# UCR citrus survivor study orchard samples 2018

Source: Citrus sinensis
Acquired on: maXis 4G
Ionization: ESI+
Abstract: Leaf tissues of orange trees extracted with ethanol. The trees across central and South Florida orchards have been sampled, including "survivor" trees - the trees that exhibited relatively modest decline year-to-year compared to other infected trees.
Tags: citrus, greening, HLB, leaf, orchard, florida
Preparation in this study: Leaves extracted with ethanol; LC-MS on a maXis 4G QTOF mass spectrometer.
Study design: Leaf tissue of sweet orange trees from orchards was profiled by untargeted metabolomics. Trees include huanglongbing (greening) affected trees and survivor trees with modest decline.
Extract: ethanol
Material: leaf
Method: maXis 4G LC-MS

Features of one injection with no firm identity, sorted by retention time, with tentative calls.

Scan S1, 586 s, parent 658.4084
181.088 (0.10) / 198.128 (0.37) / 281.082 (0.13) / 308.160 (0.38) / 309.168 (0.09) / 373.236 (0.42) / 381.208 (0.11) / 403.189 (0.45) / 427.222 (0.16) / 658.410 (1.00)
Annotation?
No formula scored well. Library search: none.

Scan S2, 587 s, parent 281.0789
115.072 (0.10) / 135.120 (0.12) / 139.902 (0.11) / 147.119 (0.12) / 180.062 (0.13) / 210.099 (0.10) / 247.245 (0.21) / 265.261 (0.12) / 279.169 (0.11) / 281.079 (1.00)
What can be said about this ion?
Best ion formula, uncertain: C15H14NaO4+. This scan alone may not settle the call.

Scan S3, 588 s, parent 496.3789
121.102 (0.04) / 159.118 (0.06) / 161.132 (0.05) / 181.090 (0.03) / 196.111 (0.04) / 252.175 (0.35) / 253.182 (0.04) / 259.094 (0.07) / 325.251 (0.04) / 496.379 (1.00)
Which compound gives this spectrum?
Best ion formula, uncertain: C32H50NO3+.

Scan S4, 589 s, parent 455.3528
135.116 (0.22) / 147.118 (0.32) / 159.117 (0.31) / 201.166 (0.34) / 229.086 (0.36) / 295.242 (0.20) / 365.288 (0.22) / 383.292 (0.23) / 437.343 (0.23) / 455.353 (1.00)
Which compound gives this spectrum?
The ion is C30H47O3+.

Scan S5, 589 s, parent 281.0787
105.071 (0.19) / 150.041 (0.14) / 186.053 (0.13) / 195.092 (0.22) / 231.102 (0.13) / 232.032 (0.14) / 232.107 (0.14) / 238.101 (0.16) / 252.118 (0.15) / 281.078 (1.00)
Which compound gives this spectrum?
Best ion formula, uncertain: C15H14NaO4+. This scan alone may not settle the call. Some main peaks are unassigned, so the spectrum may be mixed.

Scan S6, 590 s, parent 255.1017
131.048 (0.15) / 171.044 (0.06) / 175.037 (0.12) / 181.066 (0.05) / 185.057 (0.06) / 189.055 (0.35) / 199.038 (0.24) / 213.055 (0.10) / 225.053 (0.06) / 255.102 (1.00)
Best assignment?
[M+H]+ of C16H14O3; best candidate, uncertain: 3-(alpha,alpha-dimethylallyl)psoralen, C=CC(C)(C)c1cc2cc3ccoc3cc2oc1=O. This scan alone may not settle the call.
Candidates for C16H14O3 [M+H]+, with the chance of each: 0.54 3-(alpha,alpha-dimethylallyl)psoralen, C=CC(C)(C)c1cc2cc3ccoc3cc2oc1=O; 0.46 other
Peaks: 131.048: C9H7O+ (C7H8O2 lost); 171.044: C11H7O2+ (C5H8O lost); 189.055: C11H9O3+ (C5H6 lost); 199.038: C12H7O3+ (C4H8 lost); 213.055: C13H9O3+ (C3H6 lost); 255.102: C16H15O3+ precursor

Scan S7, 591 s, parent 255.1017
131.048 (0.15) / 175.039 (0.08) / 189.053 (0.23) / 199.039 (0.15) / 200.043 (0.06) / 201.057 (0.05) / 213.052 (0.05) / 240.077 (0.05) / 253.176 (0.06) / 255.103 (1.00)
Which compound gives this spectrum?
The ion is C16H15O3+. This scan alone may not settle the call.

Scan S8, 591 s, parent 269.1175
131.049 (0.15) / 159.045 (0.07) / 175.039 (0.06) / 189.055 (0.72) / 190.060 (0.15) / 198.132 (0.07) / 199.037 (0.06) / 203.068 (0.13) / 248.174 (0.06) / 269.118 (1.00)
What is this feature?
Best ion formula, uncertain: C17H17O3+. This scan alone may not settle the call.
Peaks: 131.049: C9H7O+ (C8H10O2 lost); 175.039: C10H7O3+ (C7H10 lost); 189.055: C11H9O3+ (C6H8 lost); 269.118: C17H17O3+ precursor

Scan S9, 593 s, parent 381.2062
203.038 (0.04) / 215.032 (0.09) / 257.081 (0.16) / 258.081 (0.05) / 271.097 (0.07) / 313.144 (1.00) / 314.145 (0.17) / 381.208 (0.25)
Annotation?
Ion C24H29O4+, likely [M+H]+ of C24H28O4; structure open. This scan alone may not settle the call.
Peaks: 257.081: C15H13O4+ (C9H16 lost); 271.097: C16H15O4+ (C8H14 lost); 313.144: C19H21O4+ (C5H8 lost); 381.208: C24H29O4+ precursor

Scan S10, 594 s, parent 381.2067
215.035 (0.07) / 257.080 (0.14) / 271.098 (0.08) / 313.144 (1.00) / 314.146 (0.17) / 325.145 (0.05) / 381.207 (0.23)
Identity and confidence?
Ion C24H29O4+, likely [M+H]+ of C24H28O4; structure open. This scan alone may not settle the call.
Peaks: 257.080: C15H13O4+ (C9H16 lost); 313.144: C19H21O4+ (C5H8 lost); 381.207: C24H29O4+ precursor

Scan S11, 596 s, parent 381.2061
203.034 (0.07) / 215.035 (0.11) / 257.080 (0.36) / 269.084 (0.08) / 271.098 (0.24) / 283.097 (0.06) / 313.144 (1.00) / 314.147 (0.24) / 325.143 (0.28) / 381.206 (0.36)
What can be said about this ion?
Ion C24H29O4+, likely [M+H]+ of C24H28O4; structure open.

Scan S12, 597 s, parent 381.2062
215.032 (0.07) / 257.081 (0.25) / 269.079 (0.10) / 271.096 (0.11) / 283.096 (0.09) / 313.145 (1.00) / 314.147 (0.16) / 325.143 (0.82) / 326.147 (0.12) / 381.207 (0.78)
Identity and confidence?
The ion is C24H29O4+. This scan alone may not settle the call.

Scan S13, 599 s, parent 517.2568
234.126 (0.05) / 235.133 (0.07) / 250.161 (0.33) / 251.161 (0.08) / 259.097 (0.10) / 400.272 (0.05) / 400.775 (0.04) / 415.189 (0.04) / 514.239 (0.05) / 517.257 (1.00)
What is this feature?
Best ion formula, uncertain: C30H38NaO6+. Another ion of the same compound would help confirm this.

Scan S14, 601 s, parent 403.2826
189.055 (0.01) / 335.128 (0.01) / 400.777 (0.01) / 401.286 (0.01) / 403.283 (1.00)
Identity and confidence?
Best ion formula, uncertain: C23H40NaO4+. Another ion of the same compound would help confirm this.

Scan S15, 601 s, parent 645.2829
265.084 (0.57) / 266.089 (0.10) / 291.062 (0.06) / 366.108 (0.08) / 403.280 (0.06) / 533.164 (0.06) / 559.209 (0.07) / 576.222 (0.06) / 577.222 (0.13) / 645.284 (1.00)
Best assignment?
Best ion formula, uncertain: C39H42NaO7+.

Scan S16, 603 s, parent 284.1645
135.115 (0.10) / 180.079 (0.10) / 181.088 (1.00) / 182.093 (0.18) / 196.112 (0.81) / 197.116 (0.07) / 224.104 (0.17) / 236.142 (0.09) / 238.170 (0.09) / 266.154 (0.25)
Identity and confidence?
Ion C18H22NO2+, likely [M+H]+ of C18H21NO2; structure open. This scan alone may not settle the call.
Peaks: 181.088: C13H11N+•; 196.112: C14H14N+ (C4H8O2 lost); 236.142: C17H18N+ (CH4O2 lost); 266.154: C18H20NO+ (H2O lost)

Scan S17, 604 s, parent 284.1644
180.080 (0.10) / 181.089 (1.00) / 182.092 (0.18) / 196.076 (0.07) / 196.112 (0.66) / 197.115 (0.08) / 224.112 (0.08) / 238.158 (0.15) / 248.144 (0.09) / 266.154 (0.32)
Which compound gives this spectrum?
Ion C18H22NO2+, likely [M+H]+ of C18H21NO2; structure open.
Peaks: 180.080: C13H10N+ (C5H12O2 lost); 181.089: C13H11N+•; 196.076: C13H10NO+ (C5H12O lost); 196.112: C14H14N+ (C4H8O2 lost); 238.158: C17H20N+ (CH2O2 lost); 266.154: C18H20NO+ (H2O lost)

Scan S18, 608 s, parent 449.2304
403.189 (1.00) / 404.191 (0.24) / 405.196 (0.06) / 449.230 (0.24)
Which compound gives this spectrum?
Ion C26H34NaO5+, likely [M+Na]+ of C26H34O5; structure open.
Peaks: 403.189: C24H28NaO4+ (C2H6O lost); 449.230: C26H34NaO5+ precursor

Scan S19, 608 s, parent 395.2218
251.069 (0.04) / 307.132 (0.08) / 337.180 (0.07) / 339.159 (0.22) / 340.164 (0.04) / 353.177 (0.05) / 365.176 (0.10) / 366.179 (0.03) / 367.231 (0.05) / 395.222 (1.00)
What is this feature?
Best ion formula, uncertain: C25H31O4+. This scan alone may not settle the call.
Peaks: 307.132: C20H19O3+ (C5H12O lost); 337.180: C22H25O3+ (C3H6O lost); 339.159: C21H23O4+ (C4H8 lost); 395.222: C25H31O4+ precursor

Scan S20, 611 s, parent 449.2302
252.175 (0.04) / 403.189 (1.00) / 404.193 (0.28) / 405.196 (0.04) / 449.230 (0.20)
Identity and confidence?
Ion C26H34NaO5+, likely [M+Na]+ of C26H34O5; structure open.
Peaks: 403.189: C24H28NaO4+ (C2H6O lost); 449.230: C26H34NaO5+ precursor

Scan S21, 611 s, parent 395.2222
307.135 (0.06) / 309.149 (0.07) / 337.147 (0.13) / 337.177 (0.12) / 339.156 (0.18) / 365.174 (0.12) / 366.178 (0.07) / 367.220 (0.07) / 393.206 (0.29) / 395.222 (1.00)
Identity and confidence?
Best ion formula, uncertain: C25H31O4+. This scan alone may not settle the call.

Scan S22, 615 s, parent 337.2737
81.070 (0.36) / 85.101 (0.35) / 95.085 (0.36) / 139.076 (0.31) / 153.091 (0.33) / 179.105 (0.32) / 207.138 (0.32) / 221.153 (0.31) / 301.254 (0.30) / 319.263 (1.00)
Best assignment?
Ion C21H37O3+, likely [M+H]+ of C21H36O3; structure open.
Peaks: 81.070: C6H9+; 85.101: C6H13+; 95.085: C7H11+; 139.076: C8H11O2+ (C13H26O lost); 153.091: C9H13O2+ (C12H24O lost); 207.138: C13H19O2+ (C8H18O lost); 221.153: C14H21O2+ (C7H16O lost); 319.263: C21H35O2+ (H2O lost)

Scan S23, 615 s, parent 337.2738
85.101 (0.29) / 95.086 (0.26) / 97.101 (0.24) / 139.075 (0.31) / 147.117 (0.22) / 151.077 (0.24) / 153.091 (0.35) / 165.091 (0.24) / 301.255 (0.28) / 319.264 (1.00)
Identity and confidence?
Ion C21H37O3+, likely [M+H]+ of C21H36O3; structure open.
Peaks: 85.101: C6H13+; 95.086: C7H11+; 97.101: C7H13+; 139.075: C8H11O2+ (C13H26O lost); 147.117: C11H15+ (C10H22O3 lost); 153.091: C9H13O2+ (C12H24O lost); 165.091: C10H13O2+ (C11H24O lost)

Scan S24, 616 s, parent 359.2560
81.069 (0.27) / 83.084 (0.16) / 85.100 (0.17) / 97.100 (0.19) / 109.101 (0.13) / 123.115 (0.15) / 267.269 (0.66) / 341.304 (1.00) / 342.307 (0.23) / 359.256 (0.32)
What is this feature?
The ion is C21H36NaO3+. Another ion of the same compound would help confirm this.

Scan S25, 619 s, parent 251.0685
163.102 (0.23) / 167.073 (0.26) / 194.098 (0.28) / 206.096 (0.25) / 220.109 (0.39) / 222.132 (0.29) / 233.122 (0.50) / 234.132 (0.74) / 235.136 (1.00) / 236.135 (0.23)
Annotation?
No formula scored well. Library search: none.

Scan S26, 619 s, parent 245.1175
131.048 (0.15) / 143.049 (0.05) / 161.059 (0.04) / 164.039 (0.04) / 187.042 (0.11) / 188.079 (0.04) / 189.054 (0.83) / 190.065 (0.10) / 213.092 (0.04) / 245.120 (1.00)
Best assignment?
Mass differences fit C4H8 to 189.054. Tentative formulas, best first: C15H17O3+ 0.57. Assuming C15H17O3+: fragment formulas: 189.054 C11H9O3+, 161.059 C10H9O2+, 143.049 C10H7O+, 131.048 C9H7O+. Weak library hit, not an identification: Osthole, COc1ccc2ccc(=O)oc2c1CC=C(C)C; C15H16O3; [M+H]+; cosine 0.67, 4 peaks.

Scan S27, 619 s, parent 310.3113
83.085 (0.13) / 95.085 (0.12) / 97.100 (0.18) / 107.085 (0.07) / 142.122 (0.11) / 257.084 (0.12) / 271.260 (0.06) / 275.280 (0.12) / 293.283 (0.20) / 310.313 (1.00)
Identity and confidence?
Mass differences fit NH3 to 293.283. Tentative formulas, best first: C20H40NO+ 0.61. Top candidate: [M+H]+ of C20H39NO. Assuming C20H40NO+: fragments: 293.283 C20H37O+, 142.122 C8H16NO+, 107.085 C8H11+, 97.100 C7H13+, 95.085 C7H11+, 83.085 C6H11+. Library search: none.

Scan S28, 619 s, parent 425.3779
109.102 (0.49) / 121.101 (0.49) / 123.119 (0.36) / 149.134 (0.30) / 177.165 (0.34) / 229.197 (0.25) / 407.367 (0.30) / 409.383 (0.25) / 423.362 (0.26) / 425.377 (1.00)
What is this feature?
The ion is C30H49O+.

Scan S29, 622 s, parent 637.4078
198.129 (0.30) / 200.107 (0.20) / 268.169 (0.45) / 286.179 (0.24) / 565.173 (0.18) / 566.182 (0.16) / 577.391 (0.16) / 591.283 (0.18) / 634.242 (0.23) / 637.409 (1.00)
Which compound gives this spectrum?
Best ion formula, uncertain: C37H58NaO7+. This scan alone may not settle the call.

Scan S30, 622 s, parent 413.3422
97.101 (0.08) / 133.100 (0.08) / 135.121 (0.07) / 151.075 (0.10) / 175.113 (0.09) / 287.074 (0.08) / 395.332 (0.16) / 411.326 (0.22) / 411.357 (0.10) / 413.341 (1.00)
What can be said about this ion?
Best ion formula, uncertain: C28H45O2+.

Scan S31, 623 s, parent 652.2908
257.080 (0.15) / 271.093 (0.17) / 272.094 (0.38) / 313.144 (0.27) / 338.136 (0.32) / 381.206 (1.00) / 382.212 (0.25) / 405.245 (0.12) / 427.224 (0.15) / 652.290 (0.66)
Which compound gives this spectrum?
No formula scored well. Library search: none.

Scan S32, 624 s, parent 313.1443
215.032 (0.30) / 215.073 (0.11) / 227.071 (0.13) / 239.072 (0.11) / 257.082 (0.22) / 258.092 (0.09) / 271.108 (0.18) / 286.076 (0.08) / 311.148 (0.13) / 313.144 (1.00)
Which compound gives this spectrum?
The ion is C19H21O4+. This scan alone may not settle the call.

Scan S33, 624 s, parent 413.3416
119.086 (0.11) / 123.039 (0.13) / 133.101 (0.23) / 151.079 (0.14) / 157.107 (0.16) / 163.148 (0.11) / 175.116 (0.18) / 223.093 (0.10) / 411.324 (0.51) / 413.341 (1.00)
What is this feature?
Ion C28H45O2+, likely [M+H]+ of C28H44O2; structure open.

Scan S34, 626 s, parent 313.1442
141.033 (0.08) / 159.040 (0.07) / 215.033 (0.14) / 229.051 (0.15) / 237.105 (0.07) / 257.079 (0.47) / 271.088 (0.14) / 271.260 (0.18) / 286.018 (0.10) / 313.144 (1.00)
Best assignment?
The ion is C19H21O4+. This scan alone may not settle the call.
